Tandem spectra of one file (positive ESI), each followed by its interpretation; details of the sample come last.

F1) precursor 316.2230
84.0452 146 C4H6NO+
84.0805 478 C5H10N+
86.0960 531 C5H12N+
119.0497 137 C8H7O+ (loss of C7H23N3O3)
120.0799 146 C8H10N+ (loss of C7H20N2O4)
129.1013 430 C6H13N2O+ (loss of C9H17NO3)
130.0864 160 C6H12NO2+ (loss of C9H18N2O2)
136.0755 526 C8H10NO+ (loss of C7H20N2O3)
147.1151 151 C11H15+ (loss of C4H15N3O4)
173.1286 186 C8H17N2O2+ (loss of C7H13NO2)
199.1145 236
199.1803 270 C11H23N2O+ (loss of C4H7NO3)
227.1166 294
244.1293 325 C10H18N3O4+ (loss of C5H12)
244.1648 622 C11H22N3O3+ (loss of C4H8O)
255.1121 255
286.1634 999
300.1700 325
Annotation: Ion C15H30N3O4+, likely [M+H]+ of C15H29N3O4; structure open. Confidence 0.95. Eluted at 115 s.

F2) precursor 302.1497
86.0960 62 C5H12N+
101.0698 42 C4H9N2O+
110.0715 46 C5H8N3+ (loss of C11H12O3)
115.0540 58 C9H7+ (loss of C7H13N3O3)
116.0677 172
132.0792 89 C9H10N+ (loss of C7H10N2O3)
142.0643 45 C10H8N+ (loss of C6H12N2O3)
144.0881 52
157.1340 102
159.0923 130 C10H11N2+ (loss of C6H9NO3)
188.0705 319 C11H10NO2+ (loss of C5H10N2O)
189.0767 52
197.1277 135 C10H17N2O2+ (loss of C6H3NO)
205.0977 322 C11H13N2O2+ (loss of C5H7NO)
206.1028 97
215.0863 40
218.1495 42
302.1485 999 C16H20N3O3+ (precursor)
Annotation: Ion formula probably C16H20N3O3+. Class: Carboxylic acids and derivatives. Confidence 0.59. Eluted at 115 s.
Structure candidates for C16H19N3O3 [M+H]+, most likely first: prolyltryptophan, O=C(O)C(Cc1c[nH]c2ccccc12)NC(=O)C1CCCN1, p=21%; other, p=79%

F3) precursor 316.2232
84.0797 224 C5H10N+
86.0965 319 C5H12N+
120.0807 202 C8H10N+ (loss of C7H20N2O4)
129.1006 190 C6H13N2O+ (loss of C9H17NO3)
130.0623 121
136.0757 231 C8H10NO+ (loss of C7H20N2O3)
147.1119 91 C6H15N2O2+ (loss of C9H15NO2)
153.1028 128 C8H13N2O+ (loss of C7H17NO3)
173.1290 133 C8H17N2O2+ (loss of C7H13NO2)
199.1144 155
199.1790 104 C11H23N2O+ (loss of C4H7NO3)
227.1134 159
227.1740 85 C12H23N2O2+ (loss of C3H7NO2)
244.1299 126 C10H18N3O4+ (loss of C5H12)
244.1659 456 C11H22N3O3+ (loss of C4H8O)
255.1126 145
286.1654 999
300.1701 202
Annotation: Ion C15H30N3O4+, likely [M+H]+ of C15H29N3O4; structure open. Confidence 0.97. Eluted at 116 s.

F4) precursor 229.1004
84.0429 32
104.0530 17
125.0701 229 C6H9N2O+ (loss of C4H8OS)
126.0735 24
153.0635 24
153.1018 103 C8H13N2O+ (loss of C2H4OS)
181.0970 999 C9H13N2O2+ (loss of CH4S)
182.0998 81
201.1041 12
229.1007 463 C10H17N2O2S+ (precursor)
Annotation: Tentatively cyclo(methionylpropyl), CSCCC1NC(=O)C2CCCN2C1=O or a related isomer (C10H16N2O2S, [M+H]+). Confidence 0.60. Eluted at 116 s.
Structure candidates for C10H16N2O2S [M+H]+, most likely first: cyclo(methionylpropyl), CSCCC1NC(=O)C2CCCN2C1=O, p=60%; other, p=40%

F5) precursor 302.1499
84.0803 60 C5H10N+
86.0969 171 C5H12N+
116.0705 144 C5H10NO2+ (loss of C11H10N2O)
125.0690 34 C6H9N2O+ (loss of C10H11NO2)
129.1007 53 C6H13N2O+ (loss of C10H7NO2)
146.0591 45 C9H8NO+ (loss of C7H12N2O2)
157.1325 115
159.0898 42 C10H11N2+ (loss of C6H9NO3)
170.0555 36 C6H8N3O3+ (loss of C10H12)
185.1281 55
188.0300 26
188.0694 165 C11H10NO2+ (loss of C5H10N2O)
197.1282 49 C10H17N2O2+ (loss of C6H3NO)
205.0943 225
209.0997 24
229.1543 32
256.1483 28
302.1487 999 C16H20N3O3+ (precursor)
Annotation: Ion C16H20N3O3+, likely [M+H]+ of C16H19N3O3; structure open. Class: Carboxylic acids and derivatives. Confidence 0.91. Eluted at 116 s.
Structure candidates for C16H19N3O3 [M+H]+, most likely first: prolyltryptophan, O=C(O)C(Cc1c[nH]c2ccccc12)NC(=O)C1CCCN1, p=41%; other, p=59%

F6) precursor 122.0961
79.0482 15
86.0148 24
89.0331 13
99.0036 22
103.0543 33
104.0087 13
104.0537 20
105.0691 999 C8H9+ (loss of NH3)
106.0744 38
109.9436 21
113.9618 12
122.0975 262 C8H12N+ (precursor)
Annotation: Ion formula C8H12N+; adduct and structure open. Class: Benzene and substituted derivatives. A better scan would help confirm this. Confidence 0.98. Eluted at 117 s.

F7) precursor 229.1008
84.0434 29
104.0525 23
125.0708 230 C6H9N2O+ (loss of C4H8OS)
126.0727 12
153.0653 22
153.1019 92 C8H13N2O+ (loss of C2H4OS)
181.0972 999 C9H13N2O2+ (loss of CH4S)
182.1002 60
229.1009 488 C10H17N2O2S+ (precursor)
Annotation: Tentatively cyclo(methionylpropyl), CSCCC1NC(=O)C2CCCN2C1=O or a related isomer (C10H16N2O2S, [M+H]+). Confidence 0.60. Eluted at 117 s.
Structure candidates for C10H16N2O2S [M+H]+, most likely first: cyclo(methionylpropyl), CSCCC1NC(=O)C2CCCN2C1=O, p=60%; other, p=40%

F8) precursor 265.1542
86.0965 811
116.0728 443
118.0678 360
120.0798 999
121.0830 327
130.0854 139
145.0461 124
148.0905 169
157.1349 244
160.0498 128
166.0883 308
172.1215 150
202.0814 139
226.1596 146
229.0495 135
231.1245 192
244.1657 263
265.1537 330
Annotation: Ion C14H21N2O3+, likely [M+H]+ of C14H20N2O3; structure open. Eluted at 117 s.

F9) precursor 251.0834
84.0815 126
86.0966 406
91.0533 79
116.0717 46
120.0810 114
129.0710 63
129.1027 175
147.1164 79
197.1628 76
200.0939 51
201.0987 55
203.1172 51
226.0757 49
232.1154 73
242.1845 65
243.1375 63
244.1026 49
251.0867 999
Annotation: Fragments with one fitting formula: 120.0810 C8H10N+, 116.0717 C5H10NO2+, 86.0966 C5H12N+, 84.0815 C5H10N+. Formula candidates: C12H15N2O2S+, score 0.21. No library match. Eluted at 119 s.

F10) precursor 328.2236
84.0440 47 C4H6NO+
86.0967 485 C5H12N+
107.0500 49 C7H7O+
110.0738 81
114.0387 42
116.0712 932 C5H10NO2+
117.0745 72
136.0750 143 C8H10NO+ (loss of C8H20N2O3)
181.1009 39
185.1649 999 C10H21N2O+ (loss of C6H9NO3)
186.1681 67
213.1595 426 C11H21N2O2+ (loss of C5H9NO2)
221.0951 53
227.0048 56
229.1537 62 C11H21N2O3+ (loss of C5H9NO)
301.0288 91
318.1578 62
319.0429 77
Annotation: Tentatively Ile-Val-Pro, CCC(C)C(N)C(=O)NC(C(=O)N1CCCC1C(=O)O)C(C)C or a related isomer (C16H29N3O4, [M+H]+). Class: Carboxylic acids and derivatives. Confidence 0.52. Eluted at 119 s.
Structure candidates for C16H29N3O4 [M+H]+, most likely first: Val-Leu-Pro, CC(C)CC(NC(=O)C(N)C(C)C)C(=O)N1CCCC1C(=O)O, p=29%; Val-Ile-Pro, CCC(C)C(NC(=O)C(N)C(C)C)C(=O)N1CCCC1C(=O)O, p=14%; Ile-Val-Pro, CCC(C)C(N)C(=O)NC(C(=O)N1CCCC1C(=O)O)C(C)C, p=6%; Leu-Val-Pro, CC(C)CC(N)C(=O)NC(C(=O)N1CCCC1C(=O)O)C(C)C, p=5%; other, p=46%

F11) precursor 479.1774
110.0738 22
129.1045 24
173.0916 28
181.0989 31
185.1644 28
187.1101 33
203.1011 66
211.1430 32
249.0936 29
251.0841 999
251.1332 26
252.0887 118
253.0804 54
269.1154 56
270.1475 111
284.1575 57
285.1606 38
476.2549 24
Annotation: Ion formula probably C20H32N4NaO4S2+. This ion alone may not settle the call. Confidence 0.76. Eluted at 119 s.

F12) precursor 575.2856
120.0809 406 C8H10N+
129.1024 68 C6H13N2O+
187.1085 109 C8H15N2O3+
188.0697 77 C11H10NO2+
195.1147 88 C15H15+
212.1413 121 C15H18N+
216.1042 67
217.0818 93
217.1335 239 C13H17N2O+
226.1215 93 C15H16NO+
234.1083 63 C8H16N3O5+
245.1282 411 C14H17N2O2+
276.1382 160 C19H18NO+
302.1497 148 C16H20N3O3+
331.1618 357
428.2169 424
429.2155 68
575.2848 999 C27H39N6O8+ (precursor)
Annotation: [M+H]+ of C27H38N6O8; probably NC(=O)CCC(NC(=O)C1CCCN1C(=O)C1CCCN1C(=O)C(N)Cc1ccccc1)C(=O)NC(CO)C(=O)O or a near isomer. Confidence 0.73. Eluted at 119 s.
Structure candidates for C27H38N6O8 [M+H]+, most likely first: NC(=O)CCC(NC(=O)C1CCCN1C(=O)C1CCCN1C(=O)C(N)Cc1ccccc1)C(=O)NC(CO)C(=O)O, p=73%; other, p=27%

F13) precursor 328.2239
84.0814 30
86.0968 450 C5H12N+
107.0488 57 C7H7O+
110.0699 33
116.0706 957 C5H10NO2+
117.0741 39
136.0768 58 C8H10NO+ (loss of C8H20N2O3)
185.1653 999 C10H21N2O+ (loss of C6H9NO3)
186.1666 110
211.1099 24
213.1597 397 C11H21N2O2+ (loss of C5H9NO2)
214.1662 39
221.0913 34
229.1550 48 C11H21N2O3+ (loss of C5H9NO)
299.1402 26
301.0302 82
303.0681 24
319.0374 24
Annotation: Tentatively Leu-Val-Pro, CC(C)CC(N)C(=O)NC(C(=O)N1CCCC1C(=O)O)C(C)C or a related isomer (C16H29N3O4, [M+H]+). Class: Carboxylic acids and derivatives. Confidence 0.52. Eluted at 120 s.
Structure candidates for C16H29N3O4 [M+H]+, most likely first: Ile-Val-Pro, CCC(C)C(N)C(=O)NC(C(=O)N1CCCC1C(=O)O)C(C)C, p=10%; Val-Ile-Pro, CCC(C)C(NC(=O)C(N)C(C)C)C(=O)N1CCCC1C(=O)O, p=8%; Leu-Val-Pro, CC(C)CC(N)C(=O)NC(C(=O)N1CCCC1C(=O)O)C(C)C, p=6%; Val-Leu-Pro, CC(C)CC(NC(=O)C(N)C(C)C)C(=O)N1CCCC1C(=O)O, p=4%; other, p=72%

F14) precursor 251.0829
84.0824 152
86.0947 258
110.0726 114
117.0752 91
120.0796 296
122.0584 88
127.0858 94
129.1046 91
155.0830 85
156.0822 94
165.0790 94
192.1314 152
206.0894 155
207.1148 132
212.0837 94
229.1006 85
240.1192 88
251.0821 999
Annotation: Ion formula C10H16N2NaO2S+; adduct and structure open. This ion alone may not settle the call. Eluted at 120 s.

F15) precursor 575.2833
115.0874 87 C5H11N2O+
120.0807 438 C8H10N+
126.0546 106 C6H8NO2+
187.1102 90 C13H15O+
198.1266 125 C14H16N+
216.0982 93 C8H14N3O4+
216.1316 85
217.1340 312 C13H17N2O+
226.1171 168 C10H16N3O3+
244.1272 115
245.1279 481 C14H17N2O2+
276.1385 121 C19H18NO+
302.1497 137 C16H20N3O3+
331.1612 458
428.2161 509
429.2210 102
470.2416 102 C24H32N5O5+ (loss of C3H7NO3)
575.2843 999 C27H39N6O8+ (precursor)
Annotation: [M+H]+ of C27H38N6O8; probably NC(=O)CCC(NC(=O)C1CCCN1C(=O)C1CCCN1C(=O)C(N)Cc1ccccc1)C(=O)NC(CO)C(=O)O or a near isomer. Class: Polypeptides. Confidence 0.74. Eluted at 120 s.
Structure candidates for C27H38N6O8 [M+H]+, most likely first: NC(=O)CCC(NC(=O)C1CCCN1C(=O)C1CCCN1C(=O)C(N)Cc1ccccc1)C(=O)NC(CO)C(=O)O, p=74%; other, p=26%

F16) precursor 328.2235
86.0958 405 C5H12N+
87.1002 17
110.0708 16
116.0702 838 C5H10NO2+
117.0736 44
185.1652 999 C10H21N2O+ (loss of C6H9NO3)
186.1694 87
213.1602 458 C11H21N2O2+ (loss of C5H9NO2)
214.1633 49
229.1548 61 C11H21N2O3+ (loss of C5H9NO)
301.0310 15
303.0664 15
Annotation: Tentatively Leu-Val-Pro, CC(C)CC(N)C(=O)NC(C(=O)N1CCCC1C(=O)O)C(C)C or a related isomer (C16H29N3O4, [M+H]+). Confidence 0.52. Eluted at 122 s.
Structure candidates for C16H29N3O4 [M+H]+, most likely first: Ile-Val-Pro, CCC(C)C(N)C(=O)NC(C(=O)N1CCCC1C(=O)O)C(C)C, p=10%; Val-Ile-Pro, CCC(C)C(NC(=O)C(N)C(C)C)C(=O)N1CCCC1C(=O)O, p=8%; Leu-Val-Pro, CC(C)CC(N)C(=O)NC(C(=O)N1CCCC1C(=O)O)C(C)C, p=6%; Val-Leu-Pro, CC(C)CC(NC(=O)C(N)C(C)C)C(=O)N1CCCC1C(=O)O, p=4%; other, p=72%

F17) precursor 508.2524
86.0962 89 C5H12N+
110.0706 431 C5H8N3+
111.0695 32
129.1028 41 C6H13N2O+
136.0756 72 C8H10NO+
181.1023 26
215.1392 74 C10H19N2O3+
227.1144 230
228.1155 36
292.1249 21 C9H18N5O6+
314.1696 26
391.2072 94 C18H27N6O4+ (loss of C4H7NO3)
392.2098 25
419.2057 125
420.2094 36
437.2123 18 C19H29N6O6+ (loss of C3H5NO)
506.2601 21
508.2507 999 C22H34N7O7+ (precursor)
Annotation: Ion C22H34N7O7+, likely [M+H]+ of C22H33N7O7; structure open. Class: Polypeptides. Confidence 0.89. Eluted at 122 s.
Structure candidates for C22H33N7O7 [M+H]+, most likely first: CCC(C)C(NC(=O)CNC(=O)C1CCC(=O)N1)C(=O)NC(Cc1cnc[nH]1)C(=O)NC(C)C(=O)O (in silico), p=21%; other, p=79%

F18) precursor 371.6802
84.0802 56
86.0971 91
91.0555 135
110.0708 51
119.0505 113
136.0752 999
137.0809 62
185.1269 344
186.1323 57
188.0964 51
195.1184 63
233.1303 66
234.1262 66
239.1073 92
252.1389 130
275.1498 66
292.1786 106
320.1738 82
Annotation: Fragments with one fitting formula: 86.0971 C5H12N+, 84.0802 C5H10N+. Formula: undetermined. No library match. Eluted at 122 s.

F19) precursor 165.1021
84.0813 8 C5H10N+ (loss of C4H3NO)
84.9589 17
120.0835 16
120.9805 14
121.0802 16
122.0598 22 C7H8NO+ (loss of C2H5N)
122.0838 134
123.0900 156 C7H11N2+ (loss of C2H2O)
124.0974 23
125.9825 9
136.0974 9
143.9961 17
147.0451 9
147.0916 12 C9H11N2+ (loss of H2O)
148.0453 8
162.0076 15
162.0286 11
165.1023 999 C9H13N2O+ (precursor)
Annotation: Ion C9H13N2O+, likely [M+H]+ of C9H12N2O; structure open. Class: Diazines. A better scan would help confirm this. Confidence 0.91. Eluted at 123 s.

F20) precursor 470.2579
82.0617 20
86.0968 27
110.0708 37
130.0515 48
139.0861 36
147.0762 108 C5H11N2O3+
151.0866 69 C8H11N2O+
153.1387 70 C9H17N2+
171.0970 51
181.1332 336 C10H17N2O+
182.1353 34
199.0912 94 C5H15N2O6+
209.1288 99 C11H17N2O2+
227.0860 101
244.1292 999 C10H18N3O4+
245.1321 91
249.0992 24
452.2506 72 C21H34N5O6+ (loss of H2O)
Annotation: Ion formula probably C21H36N5O7+. This ion alone may not settle the call. Confidence 0.62. Eluted at 123 s.

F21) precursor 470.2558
123.0907 60 C7H11N2+
124.1115 32
130.0501 54 C5H8NO3+
139.0868 39
147.0767 116 C5H11N2O3+
151.0871 93 C8H11N2O+
153.1379 72 C9H17N2+
163.1225 52 C10H15N2+
171.0947 32
181.1333 366 C10H17N2O+
182.1355 38
199.0897 116
209.1277 121 C11H17N2O2+
227.0829 90
244.1288 999 C10H18N3O4+
244.1645 37
245.1307 121
452.2482 73 C21H34N5O6+ (loss of H2O)
Annotation: Ion formula probably C21H36N5O7+. This ion alone may not settle the call. Confidence 0.56. Eluted at 124 s.

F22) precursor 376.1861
84.0806 80 C5H10N+
86.0962 170 C5H12N+
110.0676 51
116.0694 178 C5H10NO2+
120.0775 86 C3H10N3O2+
127.0857 47 C6H11N2O+
129.1039 95
130.0619 86
136.0743 250 C8H10NO+
138.0538 50 C7H8NO2+
186.1229 112 C8H16N3O2+ (loss of C11H10O3)
233.1284 999 C13H17N2O2+ (loss of C6H9NO3)
234.1333 108
261.1240 697 C14H17N2O3+ (loss of C5H9NO2)
262.1248 55
279.1314 246 C14H19N2O4+ (loss of C5H7NO)
343.1941 51
376.1827 115 C19H26N3O5+ (precursor)
Annotation: [M+H]+ of C19H25N3O5; probably Pro-Tyr-Pro, O=C(NC(Cc1ccc(O)cc1)C(=O)N1CCCC1C(=O)O)C1CCCN1 or a near isomer. Confidence 0.70. Eluted at 125 s.
Structure candidates for C19H25N3O5 [M+H]+, most likely first: Pro-Tyr-Pro, O=C(NC(Cc1ccc(O)cc1)C(=O)N1CCCC1C(=O)O)C1CCCN1, p=70%; other, p=30%

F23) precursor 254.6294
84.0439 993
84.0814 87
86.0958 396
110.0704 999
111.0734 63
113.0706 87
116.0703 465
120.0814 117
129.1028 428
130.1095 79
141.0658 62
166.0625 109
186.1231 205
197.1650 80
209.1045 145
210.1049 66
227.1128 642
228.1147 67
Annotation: Formula: undetermined. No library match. Eluted at 125 s.

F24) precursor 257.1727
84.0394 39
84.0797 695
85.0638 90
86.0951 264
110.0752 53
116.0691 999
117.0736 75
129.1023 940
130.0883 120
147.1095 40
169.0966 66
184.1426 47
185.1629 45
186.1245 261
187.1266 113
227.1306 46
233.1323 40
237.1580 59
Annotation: Fragments with one fitting formula: 86.0951 C5H12N+, 84.0797 C5H10N+. Formula: undetermined. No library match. Eluted at 125 s.

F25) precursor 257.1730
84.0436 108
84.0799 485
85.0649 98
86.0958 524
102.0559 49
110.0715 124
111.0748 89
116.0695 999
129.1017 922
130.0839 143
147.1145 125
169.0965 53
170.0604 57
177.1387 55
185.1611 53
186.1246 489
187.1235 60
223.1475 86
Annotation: Fragments with one fitting formula: 86.0958 C5H12N+, 84.0799 C5H10N+. Formula: undetermined. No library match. Eluted at 126 s.

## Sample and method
Species named by the depositors: Escherichia coli
Mass spectrometer: maXis 4G
Preparation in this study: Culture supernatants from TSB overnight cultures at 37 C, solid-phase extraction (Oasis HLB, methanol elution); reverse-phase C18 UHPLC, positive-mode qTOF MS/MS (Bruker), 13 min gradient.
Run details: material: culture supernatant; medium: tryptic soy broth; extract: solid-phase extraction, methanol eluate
Study: AMG Bloom Attack
Tags: bacteria, cultures, bloom
